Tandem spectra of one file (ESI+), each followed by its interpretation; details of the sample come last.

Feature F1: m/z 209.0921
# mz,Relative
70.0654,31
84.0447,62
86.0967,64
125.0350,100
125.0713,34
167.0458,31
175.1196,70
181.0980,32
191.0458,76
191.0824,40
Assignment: Precursor loses H2O to 191.0824, CO to 181.0980, C3H6 to 167.0458. By mass alone: 167.0458 C7H7N2O3+, 125.0713 C6H9N2O+, 125.0350 C5H5N2O2+, 84.0447 C4H6NO+, 70.0654 C4H8N+. CE 30.

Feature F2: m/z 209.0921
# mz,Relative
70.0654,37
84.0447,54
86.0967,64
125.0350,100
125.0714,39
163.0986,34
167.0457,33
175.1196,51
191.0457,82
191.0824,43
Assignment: Likely formula C10H12N2O3 ([M+H]+, ion C10H13N2O3+). CE 30.
Assigned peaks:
- 70.0654 C4H8N+ (C6H5NO3 lost)
- 84.0447 C4H6NO+ (C6H7NO2 lost)
- 125.0350 C5H5N2O2+ (C5H8O lost)
- 125.0714 C6H9N2O+ (C4H4O2 lost)
- 167.0457 C7H7N2O3+ (C3H6 lost)
- 191.0824 C10H11N2O2+ (H2O lost)

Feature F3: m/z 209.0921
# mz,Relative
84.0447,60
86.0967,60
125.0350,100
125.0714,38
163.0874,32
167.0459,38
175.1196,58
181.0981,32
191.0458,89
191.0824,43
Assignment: Likely formula C10H12N2O3 ([M+H]+, ion C10H13N2O3+). CE 30.
Assigned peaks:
- 84.0447 C4H6NO+ (C6H7NO2 lost)
- 125.0350 C5H5N2O2+ (C5H8O lost)
- 125.0714 C6H9N2O+ (C4H4O2 lost)
- 163.0874 C9H11N2O+ (CH2O2 lost)
- 167.0459 C7H7N2O3+ (C3H6 lost)
- 181.0981 C9H13N2O2+ (CO lost)
- 191.0824 C10H11N2O2+ (H2O lost)

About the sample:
MS platform: Thermo Orbitrap Exploris 480
Preparation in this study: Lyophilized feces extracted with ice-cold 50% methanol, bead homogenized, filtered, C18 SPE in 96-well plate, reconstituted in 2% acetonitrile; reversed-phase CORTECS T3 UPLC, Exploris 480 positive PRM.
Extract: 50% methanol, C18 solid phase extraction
Clinical group: healthy control
Material: feces
Sample: condition: Control; chromatography: Reversed phase; CORTECS UPLC T3 (50 x 2.1mm, 1.6um)
Dataset: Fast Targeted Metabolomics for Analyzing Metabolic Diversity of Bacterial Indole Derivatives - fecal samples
